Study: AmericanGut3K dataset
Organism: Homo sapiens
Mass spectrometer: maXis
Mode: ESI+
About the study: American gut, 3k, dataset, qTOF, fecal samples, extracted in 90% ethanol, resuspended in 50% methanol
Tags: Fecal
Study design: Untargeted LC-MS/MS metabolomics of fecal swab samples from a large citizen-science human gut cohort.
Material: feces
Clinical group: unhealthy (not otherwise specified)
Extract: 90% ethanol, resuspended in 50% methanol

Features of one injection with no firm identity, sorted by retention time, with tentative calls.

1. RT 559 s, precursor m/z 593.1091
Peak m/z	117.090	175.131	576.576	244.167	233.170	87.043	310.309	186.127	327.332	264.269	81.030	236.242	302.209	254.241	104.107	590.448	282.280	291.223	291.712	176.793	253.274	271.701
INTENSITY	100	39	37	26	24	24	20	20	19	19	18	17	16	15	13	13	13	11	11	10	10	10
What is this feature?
Fragments with one fitting formula: 104.107 C5H14NO+, 87.043 C4H7O2+.

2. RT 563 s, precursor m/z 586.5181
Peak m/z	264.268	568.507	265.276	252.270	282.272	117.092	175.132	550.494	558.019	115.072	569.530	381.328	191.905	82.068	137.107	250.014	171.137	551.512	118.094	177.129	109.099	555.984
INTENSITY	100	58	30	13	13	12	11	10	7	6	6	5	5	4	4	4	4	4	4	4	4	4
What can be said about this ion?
Losses from the precursor: H2O to 568.507. Likely formula C38H67NO3 ([M+H]+, ion C38H68NO3+).

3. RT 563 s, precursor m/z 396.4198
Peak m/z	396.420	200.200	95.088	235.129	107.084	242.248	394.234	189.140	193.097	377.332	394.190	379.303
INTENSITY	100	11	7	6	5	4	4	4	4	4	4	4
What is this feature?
Ion formula probably C26H54NO+.

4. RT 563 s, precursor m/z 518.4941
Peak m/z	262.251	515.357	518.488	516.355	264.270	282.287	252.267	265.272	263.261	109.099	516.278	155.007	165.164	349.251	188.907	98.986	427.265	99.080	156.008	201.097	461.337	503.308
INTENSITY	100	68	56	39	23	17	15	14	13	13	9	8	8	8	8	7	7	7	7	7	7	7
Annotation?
Probably Cer 34:2;O2, C34H65NO3, as [M+H-H2O]+.

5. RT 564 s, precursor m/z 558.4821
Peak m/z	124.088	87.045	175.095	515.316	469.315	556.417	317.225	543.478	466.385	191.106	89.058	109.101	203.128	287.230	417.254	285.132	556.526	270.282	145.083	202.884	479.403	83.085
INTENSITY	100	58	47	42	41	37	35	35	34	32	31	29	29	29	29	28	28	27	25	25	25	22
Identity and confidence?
Fragments with one fitting formula: 109.101 C8H13+, 83.085 C6H11+.

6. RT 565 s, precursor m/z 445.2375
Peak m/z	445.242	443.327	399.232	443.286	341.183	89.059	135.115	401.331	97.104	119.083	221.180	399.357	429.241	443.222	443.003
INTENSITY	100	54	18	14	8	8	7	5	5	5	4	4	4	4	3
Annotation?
Losses from the precursor: CH2O2 to 399.232. Fragments with one fitting formula: 89.059 C4H9O2+.

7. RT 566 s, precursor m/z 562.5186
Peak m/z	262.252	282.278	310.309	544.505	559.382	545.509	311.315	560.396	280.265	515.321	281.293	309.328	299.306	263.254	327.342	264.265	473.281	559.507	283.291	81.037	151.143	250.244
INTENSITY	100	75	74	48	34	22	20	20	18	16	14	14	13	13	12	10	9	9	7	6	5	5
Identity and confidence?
Tentatively the lipid Cer 36:3;O2 (C36H67NO3, [M+H]+).

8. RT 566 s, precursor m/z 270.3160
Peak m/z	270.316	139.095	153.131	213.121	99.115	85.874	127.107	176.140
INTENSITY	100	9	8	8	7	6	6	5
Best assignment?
Ion formula probably C18H40N+.

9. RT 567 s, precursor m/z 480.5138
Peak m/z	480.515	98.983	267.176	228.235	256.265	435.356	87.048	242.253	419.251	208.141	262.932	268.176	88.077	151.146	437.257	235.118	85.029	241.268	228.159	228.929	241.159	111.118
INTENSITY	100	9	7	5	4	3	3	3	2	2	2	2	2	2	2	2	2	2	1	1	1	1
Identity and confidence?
Ion formula probably C32H66NO+. A better scan would help confirm this.

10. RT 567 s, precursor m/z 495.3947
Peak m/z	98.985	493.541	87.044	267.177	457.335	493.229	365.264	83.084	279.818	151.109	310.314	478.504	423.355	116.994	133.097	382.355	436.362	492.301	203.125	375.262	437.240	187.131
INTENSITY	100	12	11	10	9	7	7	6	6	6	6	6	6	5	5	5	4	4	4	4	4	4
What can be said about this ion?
Fragments with one fitting formula: 133.097 C5H13N2O2+, 87.044 C4H7O2+.

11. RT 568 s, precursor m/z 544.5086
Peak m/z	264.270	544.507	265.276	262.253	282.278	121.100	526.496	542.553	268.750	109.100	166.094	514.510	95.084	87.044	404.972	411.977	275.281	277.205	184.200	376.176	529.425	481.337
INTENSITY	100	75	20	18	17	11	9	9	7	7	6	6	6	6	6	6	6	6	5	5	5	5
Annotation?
Ion formula probably C36H66NO2+.

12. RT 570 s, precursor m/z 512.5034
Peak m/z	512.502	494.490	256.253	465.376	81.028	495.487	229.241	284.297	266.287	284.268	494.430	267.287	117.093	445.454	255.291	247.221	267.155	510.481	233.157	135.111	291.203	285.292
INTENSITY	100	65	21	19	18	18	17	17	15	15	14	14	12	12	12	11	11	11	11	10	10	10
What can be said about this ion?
Losses from the precursor: H2O to 494.490. Tentatively the lipid Cer 32:0;O2 (C32H65NO3, [M+H]+).

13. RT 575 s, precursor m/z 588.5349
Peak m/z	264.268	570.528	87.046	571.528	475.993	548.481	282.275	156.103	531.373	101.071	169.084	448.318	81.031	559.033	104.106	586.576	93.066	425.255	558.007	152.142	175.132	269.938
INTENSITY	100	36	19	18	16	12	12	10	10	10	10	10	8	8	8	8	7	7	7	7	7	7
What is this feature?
Probably Cer 38:4;O2, C38H69NO3, as [M+H]+.

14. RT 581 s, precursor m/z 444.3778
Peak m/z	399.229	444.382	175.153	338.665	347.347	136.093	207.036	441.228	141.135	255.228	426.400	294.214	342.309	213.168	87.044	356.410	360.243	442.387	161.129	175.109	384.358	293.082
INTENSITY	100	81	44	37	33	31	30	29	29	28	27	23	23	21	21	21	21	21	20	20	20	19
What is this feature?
Losses from the precursor: C2H4O2 to 384.358. Fragments with one fitting formula: 87.044 C4H7O2+.

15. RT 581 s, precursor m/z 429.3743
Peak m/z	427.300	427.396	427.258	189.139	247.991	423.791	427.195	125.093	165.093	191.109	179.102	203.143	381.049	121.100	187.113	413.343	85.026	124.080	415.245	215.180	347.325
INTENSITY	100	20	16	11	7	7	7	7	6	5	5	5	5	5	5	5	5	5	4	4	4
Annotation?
Ion formula C29H49O2+; adduct and structure open. A better scan would help confirm this. Much of the strong signal is not assigned to this ion.
